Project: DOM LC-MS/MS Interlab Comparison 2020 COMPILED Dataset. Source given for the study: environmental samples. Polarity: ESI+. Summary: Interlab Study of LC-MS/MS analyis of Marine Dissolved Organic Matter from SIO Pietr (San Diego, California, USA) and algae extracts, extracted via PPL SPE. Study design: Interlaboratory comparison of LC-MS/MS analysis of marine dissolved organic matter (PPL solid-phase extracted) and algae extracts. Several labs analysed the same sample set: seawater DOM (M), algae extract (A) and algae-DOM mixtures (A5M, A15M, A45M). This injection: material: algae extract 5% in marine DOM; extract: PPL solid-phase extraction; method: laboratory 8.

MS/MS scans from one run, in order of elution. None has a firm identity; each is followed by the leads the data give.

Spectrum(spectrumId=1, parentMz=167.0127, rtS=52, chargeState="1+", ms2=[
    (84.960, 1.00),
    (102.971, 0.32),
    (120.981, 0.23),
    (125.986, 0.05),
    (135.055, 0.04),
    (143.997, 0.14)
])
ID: Reads as inorganic or metal-containing ion.

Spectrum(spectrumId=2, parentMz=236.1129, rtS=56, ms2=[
    (84.045, 0.15, "C4H6NO+ (C5H12O5 lost)"),
    (91.055, 0.08, "C7H7+ (C2H11NO6 lost)"),
    (98.060, 0.09, "C5H8NO+ (C4H10O5 lost)"),
    (126.055, 0.58, "C6H8NO2+ (C3H10O4 lost)"),
    (138.055, 1.00, "C7H8NO2+ (C2H10O4 lost)"),
    (144.065, 0.32, "C6H10NO3+ (C3H8O3 lost)"),
    (168.065, 0.33, "C8H10NO3+ (CH8O3 lost)"),
    (186.076, 0.32, "C8H12NO4+ (CH6O2 lost)"),
    (204.087, 0.35, "C8H14NO5+ (CH4O lost)"),
    (218.117, 0.12)
])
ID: Likely Methyl 2-acetamido-2-deoxy-glucopyranoside, COC1OC(CO)C(O)C(O)C1NC(C)=O or a close isomer (C9H17NO6, [M+H]+). Likely class: Organooxygen compounds.

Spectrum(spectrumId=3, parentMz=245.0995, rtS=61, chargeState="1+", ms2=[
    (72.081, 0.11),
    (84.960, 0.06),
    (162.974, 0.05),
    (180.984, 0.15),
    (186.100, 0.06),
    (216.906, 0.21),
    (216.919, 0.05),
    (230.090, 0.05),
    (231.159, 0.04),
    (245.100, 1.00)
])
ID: Formula: undetermined. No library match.

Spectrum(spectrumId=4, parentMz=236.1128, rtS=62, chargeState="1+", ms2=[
    (84.045, 0.14, "C4H6NO+ (C5H12O5 lost)"),
    (126.055, 0.56, "C6H8NO2+ (C3H10O4 lost)"),
    (137.060, 0.09, "C8H9O2+ (CH9NO4 lost)"),
    (138.055, 1.00, "C7H8NO2+ (C2H10O4 lost)"),
    (144.066, 0.31, "C6H10NO3+ (C3H8O3 lost)"),
    (168.065, 0.31, "C8H10NO3+ (CH8O3 lost)"),
    (186.076, 0.38, "C8H12NO4+ (CH6O2 lost)"),
    (204.087, 0.33, "C8H14NO5+ (CH4O lost)"),
    (217.206, 0.33),
    (217.219, 0.20)
])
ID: Likely Methyl 2-acetamido-2-deoxy-glucopyranoside, COC1OC(CO)C(O)C(O)C1NC(C)=O or a close isomer (C9H17NO6, [M+H]+). Likely class: Organooxygen compounds.

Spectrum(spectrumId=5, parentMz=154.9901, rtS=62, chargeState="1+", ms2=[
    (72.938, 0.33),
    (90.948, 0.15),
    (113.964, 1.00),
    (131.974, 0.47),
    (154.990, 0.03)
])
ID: Reads as inorganic or metal-containing ion.

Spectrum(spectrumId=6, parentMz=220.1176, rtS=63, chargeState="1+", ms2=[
    (85.029, 0.50, "C4H5O2+ (C5H13NO3 lost)"),
    (111.044, 0.69, "C6H7O2+ (C3H11NO3 lost)"),
    (128.071, 0.94, "C6H10NO2+ (C3H8O3 lost)"),
    (150.951, 0.89),
    (170.081, 1.00, "C8H12NO3+ (CH6O2 lost)"),
    (178.945, 0.83),
    (188.092, 0.94, "C8H14NO4+ (CH4O lost)"),
    (188.128, 0.62),
    (196.956, 0.59),
    (220.118, 0.70, "C9H18NO5+ (precursor)")
])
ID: Likely formula C9H17NO5 ([M+H]+, ion C9H18NO5+). Likely class: Organooxygen compounds.

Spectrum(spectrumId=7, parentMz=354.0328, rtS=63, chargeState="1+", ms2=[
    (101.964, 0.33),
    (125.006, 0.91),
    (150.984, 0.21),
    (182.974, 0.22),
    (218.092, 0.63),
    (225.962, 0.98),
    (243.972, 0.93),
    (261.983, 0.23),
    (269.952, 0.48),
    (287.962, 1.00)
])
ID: Reads as inorganic or metal-containing ion.

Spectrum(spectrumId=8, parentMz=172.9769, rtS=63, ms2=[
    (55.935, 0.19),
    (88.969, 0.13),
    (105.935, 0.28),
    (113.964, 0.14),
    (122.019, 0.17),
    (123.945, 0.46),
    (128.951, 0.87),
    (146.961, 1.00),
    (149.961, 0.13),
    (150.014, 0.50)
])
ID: Reads as inorganic or metal-containing ion.

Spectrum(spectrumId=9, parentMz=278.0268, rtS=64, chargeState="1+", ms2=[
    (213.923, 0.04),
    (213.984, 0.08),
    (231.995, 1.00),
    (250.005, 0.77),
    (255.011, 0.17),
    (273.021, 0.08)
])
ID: Reads as metal adduct ion.

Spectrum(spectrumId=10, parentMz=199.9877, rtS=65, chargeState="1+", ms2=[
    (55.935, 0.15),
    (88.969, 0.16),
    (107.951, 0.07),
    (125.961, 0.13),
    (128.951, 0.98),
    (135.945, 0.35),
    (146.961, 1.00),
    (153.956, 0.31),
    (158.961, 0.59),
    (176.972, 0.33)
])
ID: Reads as inorganic or metal-containing ion.

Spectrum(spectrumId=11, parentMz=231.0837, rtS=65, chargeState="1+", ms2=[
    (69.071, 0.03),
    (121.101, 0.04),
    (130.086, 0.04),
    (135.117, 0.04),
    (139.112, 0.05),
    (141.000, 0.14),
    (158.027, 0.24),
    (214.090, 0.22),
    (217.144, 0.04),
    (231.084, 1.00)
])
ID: Tentative composition C8H16NaO6+. This scan alone may not settle the call.

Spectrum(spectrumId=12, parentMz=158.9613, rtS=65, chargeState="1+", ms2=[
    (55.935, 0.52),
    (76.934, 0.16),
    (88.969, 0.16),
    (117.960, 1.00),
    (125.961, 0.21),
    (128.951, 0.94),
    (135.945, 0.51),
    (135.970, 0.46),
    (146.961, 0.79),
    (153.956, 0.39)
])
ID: Reads as inorganic or metal-containing ion.

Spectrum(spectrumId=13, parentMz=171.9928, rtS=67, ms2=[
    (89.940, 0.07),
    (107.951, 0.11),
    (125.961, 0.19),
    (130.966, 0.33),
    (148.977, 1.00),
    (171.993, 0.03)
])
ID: Reads as inorganic or metal-containing ion.

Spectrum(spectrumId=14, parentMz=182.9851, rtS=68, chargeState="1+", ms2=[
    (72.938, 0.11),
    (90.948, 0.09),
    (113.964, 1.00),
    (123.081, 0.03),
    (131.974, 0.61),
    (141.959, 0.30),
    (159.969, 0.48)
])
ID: Reads as inorganic or metal-containing ion.

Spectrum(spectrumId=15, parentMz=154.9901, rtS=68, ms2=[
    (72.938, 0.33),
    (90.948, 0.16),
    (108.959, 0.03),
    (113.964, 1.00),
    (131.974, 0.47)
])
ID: Reads as inorganic or metal-containing ion.
